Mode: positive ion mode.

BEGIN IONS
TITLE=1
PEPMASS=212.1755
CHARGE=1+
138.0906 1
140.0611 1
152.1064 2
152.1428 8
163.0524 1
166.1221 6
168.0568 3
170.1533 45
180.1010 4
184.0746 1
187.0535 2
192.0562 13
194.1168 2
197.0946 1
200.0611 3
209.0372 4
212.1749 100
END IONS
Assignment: Tentative composition C11H22N3O+. (p = 0.63). tR 4.7 min.
Peak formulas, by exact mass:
- 212.1749 = C11H22N3O+ (precursor)
- 170.1533 = C10H20NO+
- 166.1221 = C10H16NO+
- 152.1428 = C10H18N+

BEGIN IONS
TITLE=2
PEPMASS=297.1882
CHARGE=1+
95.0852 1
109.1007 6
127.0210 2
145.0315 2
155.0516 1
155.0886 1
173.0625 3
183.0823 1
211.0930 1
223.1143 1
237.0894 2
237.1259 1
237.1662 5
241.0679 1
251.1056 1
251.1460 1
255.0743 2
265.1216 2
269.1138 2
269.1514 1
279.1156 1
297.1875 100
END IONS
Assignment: Losses from the precursor: C2H6O to 251.1460, C2H4O2 to 237.1662. Small ions: 109.1007 C8H13+, 95.0852 C7H11+. Ranked ion formulas (unconfirmed): C17H29O2S+ (score 0.48, explains 50%). tR 4.5 min.

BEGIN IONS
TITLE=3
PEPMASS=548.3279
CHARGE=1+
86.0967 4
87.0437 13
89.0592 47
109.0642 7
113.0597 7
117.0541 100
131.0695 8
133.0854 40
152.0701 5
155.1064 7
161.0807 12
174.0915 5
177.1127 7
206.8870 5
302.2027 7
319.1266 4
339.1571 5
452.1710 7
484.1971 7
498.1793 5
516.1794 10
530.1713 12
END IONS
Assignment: Tentatively COC(=O)COCCOCCOCCOCCOCCOCCOCCOCCOCCOCCO (C23H46O13, [M+NH4]+). (p = 0.70). tR 4.5 min.
Peak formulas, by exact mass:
- 174.0915 = C11H12NO+
- 161.0807 = C7H13O4+
- 155.1064 = C9H15O2+
- 152.0701 = C8H10NO2+
- 133.0854 = C6H13O3+
- 131.0695 = C6H11O3+
- 117.0541 = C5H9O3+
- 113.0597 = C6H9O2+
- 109.0642 = C7H9O+
- 89.0592 = C4H9O2+
- 87.0437 = C4H7O2+
Structure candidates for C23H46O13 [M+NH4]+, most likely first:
- 0.70 COC(=O)COCCOCCOCCOCCOCCOCCOCCOCCOCCOCCO
- 0.04 O=C(O)CCOCCOCCOCCOCCOCCOCCOCCOCCOCCOCCO
- 0.26 none of these

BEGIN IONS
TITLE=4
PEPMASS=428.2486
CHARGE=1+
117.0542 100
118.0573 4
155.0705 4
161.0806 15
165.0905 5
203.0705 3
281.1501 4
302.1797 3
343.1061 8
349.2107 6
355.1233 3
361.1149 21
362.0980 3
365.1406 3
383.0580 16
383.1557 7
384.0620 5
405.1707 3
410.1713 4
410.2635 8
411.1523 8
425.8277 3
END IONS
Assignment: C18H38NO10+; most likely C18H34O10 as [M+NH4]+. No structure assigned. A better scan would help confirm this. (p = 0.77). tR 4.5 min.
Peak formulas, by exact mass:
- 165.0905 = C10H13O2+
- 161.0806 = C7H13O4+
- 117.0542 = C5H9O3+
Structure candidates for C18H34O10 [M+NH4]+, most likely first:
- 0.31 CCOC(=O)CCOCCOCCOCCOCCOCCOCC(=O)OC
- 0.69 none of these

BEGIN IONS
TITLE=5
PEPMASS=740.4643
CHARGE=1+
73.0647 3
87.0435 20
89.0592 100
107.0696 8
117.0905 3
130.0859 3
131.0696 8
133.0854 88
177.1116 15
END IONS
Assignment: [M+NH4]+ of C32H66O17, probably HO-PEG16-OH, OCCOCCOCCOCCOCCOCCOCCOCCOCCOCCOCCOCCOCCOCCOCCOCCO. Class: Organooxygen compounds. (p = 0.83). tR 4.6 min.
Peak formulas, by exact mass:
- 177.1116 = C8H17O4+
- 133.0854 = C6H13O3+
- 131.0696 = C6H11O3+
- 107.0696 = C4H11O3+
- 89.0592 = C4H9O2+
- 87.0435 = C4H7O2+
Structure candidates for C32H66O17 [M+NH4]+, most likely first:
- 0.83 HO-PEG16-OH, OCCOCCOCCOCCOCCOCCOCCOCCOCCOCCOCCOCCOCCOCCOCCOCCO
- 0.17 none of these

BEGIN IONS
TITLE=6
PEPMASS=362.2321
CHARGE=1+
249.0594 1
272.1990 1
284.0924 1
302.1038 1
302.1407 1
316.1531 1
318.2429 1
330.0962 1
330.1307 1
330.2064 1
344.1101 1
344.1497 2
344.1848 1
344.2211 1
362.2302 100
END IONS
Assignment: Tentative composition C21H32NO4+. tR 4.6 min.

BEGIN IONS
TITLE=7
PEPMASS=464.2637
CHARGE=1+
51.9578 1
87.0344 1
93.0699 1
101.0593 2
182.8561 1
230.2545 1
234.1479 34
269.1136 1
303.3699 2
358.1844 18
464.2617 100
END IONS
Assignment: Tentative composition C25H38NO7+. (p = 0.54). tR 4.6 min.
Peak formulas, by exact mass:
- 464.2617 = C25H38NO7+ (precursor)
- 358.1844 = C17H28NO7+
- 234.1479 = C14H20NO2+
- 101.0593 = C5H9O2+
- 93.0699 = C7H9+

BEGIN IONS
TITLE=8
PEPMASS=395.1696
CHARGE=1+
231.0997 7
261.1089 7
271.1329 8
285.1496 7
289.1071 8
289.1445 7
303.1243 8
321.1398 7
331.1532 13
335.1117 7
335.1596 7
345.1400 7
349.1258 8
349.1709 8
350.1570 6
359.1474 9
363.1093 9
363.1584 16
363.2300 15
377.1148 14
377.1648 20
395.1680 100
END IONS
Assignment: Ion formula C20H27O8+; adduct and structure open. A better scan would help confirm this. tR 4.6 min.

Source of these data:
Source given for the study: environmental samples
MS platform: LTQ Orbitrap Elite
Run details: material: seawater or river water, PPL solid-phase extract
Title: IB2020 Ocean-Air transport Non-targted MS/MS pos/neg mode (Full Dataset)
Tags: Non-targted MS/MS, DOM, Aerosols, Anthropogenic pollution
